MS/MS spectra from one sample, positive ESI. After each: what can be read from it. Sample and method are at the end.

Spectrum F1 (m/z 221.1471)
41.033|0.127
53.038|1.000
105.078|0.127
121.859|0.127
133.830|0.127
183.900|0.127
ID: Best ion formula, uncertain: C12H22NaO2+. This scan alone may not settle the call. Elutes at 13.5 min. CE 20.
Assigned peaks: m/z 53.038 C4H5+

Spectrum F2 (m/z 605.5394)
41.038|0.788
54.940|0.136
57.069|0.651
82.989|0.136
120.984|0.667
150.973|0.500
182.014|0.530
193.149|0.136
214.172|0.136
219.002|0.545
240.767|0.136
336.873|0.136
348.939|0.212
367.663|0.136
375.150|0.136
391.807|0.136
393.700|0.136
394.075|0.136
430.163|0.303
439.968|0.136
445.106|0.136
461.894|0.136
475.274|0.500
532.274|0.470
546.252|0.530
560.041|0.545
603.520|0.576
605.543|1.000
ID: Best ion formula, uncertain: C39H73O4+. This scan alone may not settle the call. Much of the strong signal is not assigned to this ion. Elutes at 13.5 min. CE 20.

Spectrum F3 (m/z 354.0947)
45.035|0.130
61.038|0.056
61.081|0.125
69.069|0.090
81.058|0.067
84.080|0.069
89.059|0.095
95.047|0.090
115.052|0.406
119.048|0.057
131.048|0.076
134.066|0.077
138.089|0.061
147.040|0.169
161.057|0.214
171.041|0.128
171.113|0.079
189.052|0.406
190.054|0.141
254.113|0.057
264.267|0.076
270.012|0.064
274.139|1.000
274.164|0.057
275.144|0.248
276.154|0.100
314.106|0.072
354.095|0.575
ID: C16H20NO6S+; most likely C16H19NO6S as [M+H]+. No structure assigned. This scan alone may not settle the call. Elutes at 13.5 min. CE 20.
Assigned peaks: m/z 354.095 C16H20NO6S+ (precursor); m/z 274.139 C16H20NO3+ (loss of SO3); m/z 189.052 C11H9O3+; m/z 161.057 C10H9O2+; m/z 138.089 C8H12NO+; m/z 131.048 C9H7O+; m/z 119.048 C8H7O+; m/z 115.052 C9H7+; m/z 95.047 C6H7O+; m/z 89.059 C4H9O2+; m/z 84.080 C5H10N+; m/z 69.069 C5H9+; m/z 45.035 C2H5O+

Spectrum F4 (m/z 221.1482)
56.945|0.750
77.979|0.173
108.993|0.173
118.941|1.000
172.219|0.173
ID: Best ion formula, uncertain: C12H22NaO2+. This scan alone may not settle the call. Much of the strong signal is not assigned to this ion. Elutes at 13.5 min. CE 20.

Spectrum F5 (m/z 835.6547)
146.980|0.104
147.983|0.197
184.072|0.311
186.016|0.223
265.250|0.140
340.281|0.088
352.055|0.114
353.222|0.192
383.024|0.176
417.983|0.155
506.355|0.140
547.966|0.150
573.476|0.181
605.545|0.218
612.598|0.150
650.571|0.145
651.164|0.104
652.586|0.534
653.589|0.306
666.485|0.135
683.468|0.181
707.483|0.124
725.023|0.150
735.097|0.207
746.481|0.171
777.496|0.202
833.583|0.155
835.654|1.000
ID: Ion formula C47H93N2NaO6P+; adduct and structure open. This ion alone may not settle the call. Elutes at 13.5 min. CE 20.

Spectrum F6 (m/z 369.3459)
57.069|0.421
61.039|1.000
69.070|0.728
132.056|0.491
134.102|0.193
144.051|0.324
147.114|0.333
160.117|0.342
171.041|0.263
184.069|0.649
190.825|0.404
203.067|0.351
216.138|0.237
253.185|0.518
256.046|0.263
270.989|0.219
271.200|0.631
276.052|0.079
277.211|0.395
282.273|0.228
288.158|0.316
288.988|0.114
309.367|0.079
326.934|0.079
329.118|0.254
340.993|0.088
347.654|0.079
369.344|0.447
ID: Small ions: 69.070 C5H9+, 57.069 C4H9+. Elutes at 13.5 min. CE 20.

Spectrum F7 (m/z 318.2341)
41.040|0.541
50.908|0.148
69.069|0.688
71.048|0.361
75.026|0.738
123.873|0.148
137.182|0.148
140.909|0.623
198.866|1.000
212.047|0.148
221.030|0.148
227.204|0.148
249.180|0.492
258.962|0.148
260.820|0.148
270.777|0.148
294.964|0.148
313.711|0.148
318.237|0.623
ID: Small ions: 69.069 C5H9+, 41.040 C3H5+. Elutes at 13.5 min. CE 20.

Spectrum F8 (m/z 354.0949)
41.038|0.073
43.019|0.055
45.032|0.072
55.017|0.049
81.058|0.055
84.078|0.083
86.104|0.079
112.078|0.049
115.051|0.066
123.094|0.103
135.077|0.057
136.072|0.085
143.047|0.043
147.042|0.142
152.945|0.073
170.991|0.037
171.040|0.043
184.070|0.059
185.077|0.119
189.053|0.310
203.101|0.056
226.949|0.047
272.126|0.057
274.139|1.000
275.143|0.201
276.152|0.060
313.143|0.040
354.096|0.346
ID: C16H20NO6S+; most likely C16H19NO6S as [M+H]+. No structure assigned. This scan alone may not settle the call. Elutes at 13.5 min. CE 20.
Assigned peaks: m/z 354.096 C16H20NO6S+ (precursor); m/z 274.139 C16H20NO3+ (loss of SO3); m/z 272.126 C16H18NO3+ (loss of H2O3S); m/z 189.053 C11H9O3+; m/z 147.042 C9H7O2+; m/z 143.047 C10H7O+; m/z 55.017 C3H3O+; m/z 45.032 C2H5O+; m/z 43.019 C2H3O+; m/z 41.038 C3H5+

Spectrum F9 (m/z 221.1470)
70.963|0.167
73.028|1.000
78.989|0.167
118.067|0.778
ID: Best ion formula, uncertain: C12H22NaO2+. This scan alone may not settle the call. Elutes at 13.5 min. CE 20.

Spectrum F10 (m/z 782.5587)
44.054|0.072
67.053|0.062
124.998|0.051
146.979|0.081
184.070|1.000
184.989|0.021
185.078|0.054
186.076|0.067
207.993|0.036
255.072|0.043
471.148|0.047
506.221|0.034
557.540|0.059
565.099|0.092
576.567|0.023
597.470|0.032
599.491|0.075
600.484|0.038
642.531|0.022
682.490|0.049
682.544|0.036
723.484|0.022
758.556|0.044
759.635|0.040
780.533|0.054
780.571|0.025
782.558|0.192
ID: Likely the lipid PC 36:4 (C44H80NO8P, [M+H]+). Elutes at 13.5 min. CE 20.
Assigned peaks: m/z 782.558 C44H81NO8P+ (precursor); m/z 682.490 C42H69NO4P+; m/z 185.078 C9H13O4+; m/z 184.070 C5H15NO4P+; m/z 124.998 C2H6O4P+; m/z 67.053 C5H7+

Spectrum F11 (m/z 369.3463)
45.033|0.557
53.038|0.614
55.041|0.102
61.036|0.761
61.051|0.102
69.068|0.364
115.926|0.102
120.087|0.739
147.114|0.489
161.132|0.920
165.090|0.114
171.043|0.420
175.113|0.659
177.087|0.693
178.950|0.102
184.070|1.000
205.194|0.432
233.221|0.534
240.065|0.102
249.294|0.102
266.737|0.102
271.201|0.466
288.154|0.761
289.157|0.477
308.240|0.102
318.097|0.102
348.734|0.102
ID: Small ions: 69.068 C5H9+, 45.033 C2H5O+. The spectrum may be mixed. Elutes at 13.5 min. CE 20.

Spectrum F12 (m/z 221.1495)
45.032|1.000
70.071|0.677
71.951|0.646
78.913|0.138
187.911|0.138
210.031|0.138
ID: Best ion formula, uncertain: C12H22NaO2+. This scan alone may not settle the call. Much of the strong signal is not assigned to this ion. Elutes at 13.5 min. CE 20.

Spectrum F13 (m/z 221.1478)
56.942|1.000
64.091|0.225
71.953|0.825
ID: Best ion formula, uncertain: C12H22NaO2+. This scan alone may not settle the call. Much of the strong signal is not assigned to this ion. Elutes at 13.5 min. CE 20.

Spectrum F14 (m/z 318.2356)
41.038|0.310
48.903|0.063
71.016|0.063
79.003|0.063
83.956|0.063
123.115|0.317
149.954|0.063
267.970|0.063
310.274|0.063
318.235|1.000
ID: Small ions: 41.038 C3H5+. Ranked ion formulas (unconfirmed): C15H32N3O4+ 0.21. Elutes at 13.6 min. CE 20.

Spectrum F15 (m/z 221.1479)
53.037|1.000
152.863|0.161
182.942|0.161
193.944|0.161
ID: Best ion formula, uncertain: C12H22NaO2+. This scan alone may not settle the call. Elutes at 13.6 min. CE 20.

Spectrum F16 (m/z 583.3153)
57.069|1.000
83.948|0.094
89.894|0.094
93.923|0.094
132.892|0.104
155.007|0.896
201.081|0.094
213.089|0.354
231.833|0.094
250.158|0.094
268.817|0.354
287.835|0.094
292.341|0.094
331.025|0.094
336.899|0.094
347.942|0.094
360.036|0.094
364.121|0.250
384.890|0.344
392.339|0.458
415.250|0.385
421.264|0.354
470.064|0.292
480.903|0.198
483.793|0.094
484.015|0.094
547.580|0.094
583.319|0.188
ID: Neutral losses: C6H10O5 to 421.264. Small ions: 57.069 C4H9+. Elutes at 13.6 min. CE 20.

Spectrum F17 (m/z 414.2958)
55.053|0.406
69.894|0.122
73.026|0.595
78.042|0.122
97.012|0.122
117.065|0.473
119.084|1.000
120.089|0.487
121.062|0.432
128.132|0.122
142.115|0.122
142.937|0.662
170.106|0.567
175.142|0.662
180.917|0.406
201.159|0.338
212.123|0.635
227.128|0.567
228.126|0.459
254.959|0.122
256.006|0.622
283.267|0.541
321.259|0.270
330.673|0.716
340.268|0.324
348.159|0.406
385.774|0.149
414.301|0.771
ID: Best ion formula, uncertain: C26H40NO3+. This scan alone may not settle the call. Much of the strong signal is not assigned to this ion. Elutes at 13.6 min. CE 20.

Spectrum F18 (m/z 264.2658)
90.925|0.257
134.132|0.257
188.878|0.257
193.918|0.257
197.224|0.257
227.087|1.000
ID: Best ion formula, uncertain: C18H34N+. Possibly formed in the source. Much of the strong signal is not assigned to this ion. Elutes at 13.6 min. CE 20.

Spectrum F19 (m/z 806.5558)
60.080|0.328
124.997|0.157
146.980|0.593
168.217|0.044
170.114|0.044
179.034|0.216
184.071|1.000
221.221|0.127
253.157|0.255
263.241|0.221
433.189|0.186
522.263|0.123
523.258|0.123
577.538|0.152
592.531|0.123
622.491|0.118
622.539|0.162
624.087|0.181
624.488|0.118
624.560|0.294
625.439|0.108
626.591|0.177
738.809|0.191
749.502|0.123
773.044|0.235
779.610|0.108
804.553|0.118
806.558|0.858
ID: Tentatively the lipid PC 38:6 (C46H80NO8P, [M+H]+). This scan alone may not settle the call. Elutes at 13.6 min. CE 20.
Assigned peaks: m/z 749.502 C43H74O8P+ (loss of C3H7N); m/z 522.263 C27H41NO7P+; m/z 184.071 C5H15NO4P+; m/z 179.034 C9H7O4+; m/z 60.080 C3H10N+

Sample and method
Source: Homo sapiens
Mass spectrometer: Bruker TIMS tof MS
Study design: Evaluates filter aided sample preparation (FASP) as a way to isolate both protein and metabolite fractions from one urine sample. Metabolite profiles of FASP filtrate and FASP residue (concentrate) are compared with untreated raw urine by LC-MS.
Material: urine
Extract: untreated raw urine
This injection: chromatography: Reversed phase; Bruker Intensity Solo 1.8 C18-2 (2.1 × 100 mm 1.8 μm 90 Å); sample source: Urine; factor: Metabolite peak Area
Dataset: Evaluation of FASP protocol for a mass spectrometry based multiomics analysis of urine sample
